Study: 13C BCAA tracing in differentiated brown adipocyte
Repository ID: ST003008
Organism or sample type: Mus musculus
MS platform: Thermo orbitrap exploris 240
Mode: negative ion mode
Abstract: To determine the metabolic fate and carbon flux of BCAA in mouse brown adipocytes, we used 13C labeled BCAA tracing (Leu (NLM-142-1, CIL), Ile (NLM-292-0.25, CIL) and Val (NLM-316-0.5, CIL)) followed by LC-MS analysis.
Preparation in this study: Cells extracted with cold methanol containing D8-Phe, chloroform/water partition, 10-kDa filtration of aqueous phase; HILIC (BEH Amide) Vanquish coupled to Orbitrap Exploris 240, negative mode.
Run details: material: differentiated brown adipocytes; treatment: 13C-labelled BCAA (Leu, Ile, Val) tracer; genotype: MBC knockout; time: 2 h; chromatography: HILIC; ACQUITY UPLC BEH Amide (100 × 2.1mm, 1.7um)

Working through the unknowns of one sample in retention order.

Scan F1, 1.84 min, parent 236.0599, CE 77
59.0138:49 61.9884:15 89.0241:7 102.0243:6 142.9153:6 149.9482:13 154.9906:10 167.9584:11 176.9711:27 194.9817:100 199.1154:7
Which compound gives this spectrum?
Small ions: 89.0241 C3H5O3-, 59.0138 C2H3O2-. The spectrum may be mixed.

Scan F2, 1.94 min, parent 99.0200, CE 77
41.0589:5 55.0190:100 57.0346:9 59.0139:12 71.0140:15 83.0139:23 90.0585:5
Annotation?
Small ions: 71.0140 C3H3O2-, 55.0190 C3H3O-. The spectrum may be mixed.

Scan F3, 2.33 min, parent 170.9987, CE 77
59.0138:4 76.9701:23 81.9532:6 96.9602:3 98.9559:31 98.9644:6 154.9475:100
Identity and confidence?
Reads as inorganic or metal-containing ion. Confidence 0.65.
